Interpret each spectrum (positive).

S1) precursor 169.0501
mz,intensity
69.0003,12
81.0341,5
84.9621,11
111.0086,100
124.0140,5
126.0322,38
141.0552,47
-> Neutral losses: CO to 141.0552. Fragment formulas: 141.0552 C7H9O3+, 111.0086 C5H3O3+, 81.0341 C5H5O+. [M+H]+ of C8H8O4; best candidate, uncertain: 2,6-Dimethoxyquinone, COC1=CC(=O)C=C(OC)C1=O. Likely class: Organooxygen compounds. (p = 0.60). tR 1.8 min.
Candidates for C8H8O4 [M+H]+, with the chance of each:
  2,6-Dimethoxyquinone, COC1=CC(=O)C=C(OC)C1=O (0.60)
  2,5-Dimethoxy-1,4-benzoquinone, COC1=CC(=O)C(OC)=CC1=O (0.14)
  4,5-dimethoxycyclohexa-3,5-diene-1,2-dione, COC1=CC(=O)C(=O)C=C1OC (0.05)
  3,5-dimethoxycyclohexa-3,5-diene-1,2-dione, COC1=CC(=O)C(=O)C(OC)=C1 (0.04)
  something else (0.17)

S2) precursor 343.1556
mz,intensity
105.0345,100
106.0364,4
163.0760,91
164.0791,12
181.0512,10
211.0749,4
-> Main product ions: 181.0512 C9H9O4+, 163.0760 C10H11O2+, 105.0345 C7H5O+. [M+H]+ of C20H22O5; best candidate, uncertain: Di(propylene glycol) dibenzoate, CC(COCC(C)OC(=O)c1ccccc1)OC(=O)c1ccccc1. Likely class: Benzene and substituted derivatives. (p = 0.60). tR 1.9 min.
Candidates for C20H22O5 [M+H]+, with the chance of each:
  Di(propylene glycol) dibenzoate, CC(COCC(C)OC(=O)c1ccccc1)OC(=O)c1ccccc1 (0.60)
  2-(2-benzoyloxypropoxy)propyl benzoate, CC(COC(=O)c1ccccc1)OCC(C)OC(=O)c1ccccc1 (0.11)
  3-(3-benzoyloxypropoxy)propyl benzoate, O=C(OCCCOCCCOC(=O)c1ccccc1)c1ccccc1 (0.10)
  2-(1-benzoyloxypropan-2-yloxy)propyl benzoate, CC(COC(=O)c1ccccc1)OC(C)COC(=O)c1ccccc1 (0.09)
  something else (0.10)

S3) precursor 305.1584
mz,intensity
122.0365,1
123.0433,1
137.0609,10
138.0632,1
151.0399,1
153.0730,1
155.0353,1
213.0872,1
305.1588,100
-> [M+Na]+ of C12H26O7, probably Hexaethylene glycol, OCCOCCOCCOCCOCCOCCO. Another ion of the same compound would help confirm this. (p = 0.77). tR 2.0 min.

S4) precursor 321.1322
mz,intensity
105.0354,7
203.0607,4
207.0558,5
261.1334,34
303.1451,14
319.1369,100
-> Ion formula probably C12H26KO7+. Another ion of the same compound would help confirm this. Much of the strong signal is not assigned to this ion. tR 2.2 min.

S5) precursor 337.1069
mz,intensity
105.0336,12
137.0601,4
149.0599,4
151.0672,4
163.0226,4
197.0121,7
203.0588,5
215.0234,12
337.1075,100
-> Ion formula probably C18H18NaO5+. This scan alone may not settle the call. tR 2.2 min.

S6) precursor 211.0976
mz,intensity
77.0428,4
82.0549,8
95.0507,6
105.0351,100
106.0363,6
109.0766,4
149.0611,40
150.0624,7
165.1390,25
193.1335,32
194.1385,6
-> [M+H]+ of C11H14O4; best candidate, uncertain: 2-(2-Hydroxyethoxy)ethyl benzoate, O=C(OCCOCCO)c1ccccc1. Likely class: Benzene and substituted derivatives. This scan alone may not settle the call. (p = 0.53). tR 2.2 min.
Candidates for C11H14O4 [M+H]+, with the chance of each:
  2-(2-Hydroxyethoxy)ethyl benzoate, O=C(OCCOCCO)c1ccccc1 (0.53)
  something else (0.47)

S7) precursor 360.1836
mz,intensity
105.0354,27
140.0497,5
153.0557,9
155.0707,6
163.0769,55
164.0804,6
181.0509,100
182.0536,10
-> [M+NH4]+ of C20H22O5; best candidate, uncertain: Di(propylene glycol) dibenzoate, CC(COCC(C)OC(=O)c1ccccc1)OC(=O)c1ccccc1. This scan alone may not settle the call. (p = 0.56). tR 2.3 min.
Candidates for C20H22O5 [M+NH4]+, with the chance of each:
  Di(propylene glycol) dibenzoate, CC(COCC(C)OC(=O)c1ccccc1)OC(=O)c1ccccc1 (0.56)
  3-(3-benzoyloxypropoxy)propyl benzoate, O=C(OCCCOCCCOC(=O)c1ccccc1)c1ccccc1 (0.09)
  2-(2-benzoyloxypropoxy)propyl benzoate, CC(COC(=O)c1ccccc1)OCC(C)OC(=O)c1ccccc1 (0.09)
  something else (0.26)

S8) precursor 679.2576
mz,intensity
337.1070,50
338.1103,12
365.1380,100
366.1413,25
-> Ranked ion formulas (unconfirmed): C33H43O15+ 0.28. tR 2.4 min.

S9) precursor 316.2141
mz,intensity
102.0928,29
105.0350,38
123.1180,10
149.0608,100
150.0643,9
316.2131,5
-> Ion C16H30NO5+, likely [M+H]+ of C16H29NO5; structure open. This scan alone may not settle the call. (p = 0.81). tR 2.4 min.
Candidates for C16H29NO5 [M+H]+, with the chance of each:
  COC(=O)CCC(=O)OCCN1C(C)(C)CC(O)CC1(C)C (0.09)
  CC1(C)CC(OC(=O)CCCC(=O)O)CC(C)(C)N1CCO (in silico) (0.03)
  something else (0.88)

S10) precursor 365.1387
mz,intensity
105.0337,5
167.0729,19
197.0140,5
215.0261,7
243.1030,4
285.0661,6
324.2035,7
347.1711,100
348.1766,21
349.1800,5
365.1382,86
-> Ion formula probably C20H22NaO5+. Another ion of the same compound would help confirm this. tR 2.4 min.

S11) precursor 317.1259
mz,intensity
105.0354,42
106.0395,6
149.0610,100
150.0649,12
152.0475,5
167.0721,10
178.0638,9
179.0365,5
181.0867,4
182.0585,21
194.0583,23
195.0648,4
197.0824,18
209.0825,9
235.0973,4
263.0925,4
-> [M+H]+ of C18H18O5, probably Diethylene glycol dibenzoate, O=C(OCCOCCOC(=O)c1ccccc1)c1ccccc1. What was isolated is the M+2 isotope of that ion. (p = 0.78). tR 2.5 min.

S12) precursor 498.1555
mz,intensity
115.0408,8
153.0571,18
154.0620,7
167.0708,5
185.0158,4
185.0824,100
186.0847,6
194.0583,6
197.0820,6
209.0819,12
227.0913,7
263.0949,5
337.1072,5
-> Ion formula probably C19H29N3NaO9S+. Another ion of the same compound would help confirm this. (p = 0.86). tR 2.5 min.

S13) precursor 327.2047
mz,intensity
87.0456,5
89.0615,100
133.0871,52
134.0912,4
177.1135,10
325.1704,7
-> [M+H]+ of C14H30O8, probably heptaethylene glycol, OCCOCCOCCOCCOCCOCCOCCO. Likely class: Organooxygen compounds. This scan alone may not settle the call. (p = 0.85). tR 2.6 min.
Candidates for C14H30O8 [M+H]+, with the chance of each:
  heptaethylene glycol, OCCOCCOCCOCCOCCOCCOCCO (0.85)
  something else (0.15)

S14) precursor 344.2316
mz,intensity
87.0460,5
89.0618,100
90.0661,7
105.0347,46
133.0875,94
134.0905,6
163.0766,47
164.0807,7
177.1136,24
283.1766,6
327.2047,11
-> Neutral losses: NH3 to 327.2047. The ion is C14H34NO8+. Likely class: Organooxygen compounds. This scan alone may not settle the call. (p = 0.97). tR 2.6 min.

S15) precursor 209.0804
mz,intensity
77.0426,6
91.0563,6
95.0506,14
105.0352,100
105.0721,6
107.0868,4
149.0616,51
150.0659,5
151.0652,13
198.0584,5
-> Fragments: 149.0616 C9H9O2+, 107.0868 C8H11+, 105.0352 C7H5O+, 95.0506 C6H7O+. Ion C11H13O4+, likely [M+H]+ of C11H12O4; structure open. (p = 0.90). tR 2.6 min.

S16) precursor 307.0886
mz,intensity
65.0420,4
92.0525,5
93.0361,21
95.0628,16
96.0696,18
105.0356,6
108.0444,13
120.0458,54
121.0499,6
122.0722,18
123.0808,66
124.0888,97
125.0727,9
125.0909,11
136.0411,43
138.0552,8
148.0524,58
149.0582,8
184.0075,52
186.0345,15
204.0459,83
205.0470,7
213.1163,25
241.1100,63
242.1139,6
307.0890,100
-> Peaks explained: 241.1100 C13H13N4O+, 213.1163 C12H13N4+, 184.0075 C7H6NO3S+, 123.0808 C8H11O+, 120.0458 C7H6NO+, 93.0361 C3H9OS+. [M+H]+ of C13H14N4O3S, probably Cc1cc(C)nc(NS(=O)(=O)c2ccc(NC=O)cc2)n1. Likely class: Benzene and substituted derivatives. (p = 0.72). tR 2.7 min.
Candidates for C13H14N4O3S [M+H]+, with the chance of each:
  Cc1cc(C)nc(NS(=O)(=O)c2ccc(NC=O)cc2)n1 (0.72)
  something else (0.28)

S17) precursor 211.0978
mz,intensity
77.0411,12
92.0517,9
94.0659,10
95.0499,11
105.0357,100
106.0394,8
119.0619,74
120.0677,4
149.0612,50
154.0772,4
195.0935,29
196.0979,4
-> The ion is C11H15O4+. This scan alone may not settle the call. Much of the strong signal is not assigned to this ion. tR 2.8 min.

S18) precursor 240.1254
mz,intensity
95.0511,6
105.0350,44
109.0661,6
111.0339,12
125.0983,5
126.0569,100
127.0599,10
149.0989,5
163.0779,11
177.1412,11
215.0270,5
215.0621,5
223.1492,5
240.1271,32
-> Ion formula probably C12H18NO4+. This scan alone may not settle the call. (p = 0.85). tR 2.8 min.
Candidates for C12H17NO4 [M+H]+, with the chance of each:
  6-(3-hydroxy-2-methyl-4-oxo-1-pyridinyl)hexanoic acid, Cc1c(O)c(=O)ccn1CCCCCC(=O)O (0.15)
  something else (0.85)

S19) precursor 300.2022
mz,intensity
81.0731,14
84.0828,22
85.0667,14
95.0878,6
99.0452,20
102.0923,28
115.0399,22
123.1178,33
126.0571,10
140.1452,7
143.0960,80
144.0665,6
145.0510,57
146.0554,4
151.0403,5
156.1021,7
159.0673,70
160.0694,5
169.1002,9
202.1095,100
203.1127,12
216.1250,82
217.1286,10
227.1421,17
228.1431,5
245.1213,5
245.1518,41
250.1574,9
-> Small ions: 123.1178 C9H15+, 85.0667 C5H9O+, 84.0828 C5H10N+. Possible markers: 84.0828 (lysine or pipecolate immonium). tR 2.9 min.

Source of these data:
Organism or sample type: Homo sapiens
MS platform: maXis
Preparation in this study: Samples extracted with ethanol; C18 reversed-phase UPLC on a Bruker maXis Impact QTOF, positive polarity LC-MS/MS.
Clinical group: healthy late preterm infant
Material: oral cavity swab
Method: C18 RP-UPLC maXis Impact positive mode
MassIVE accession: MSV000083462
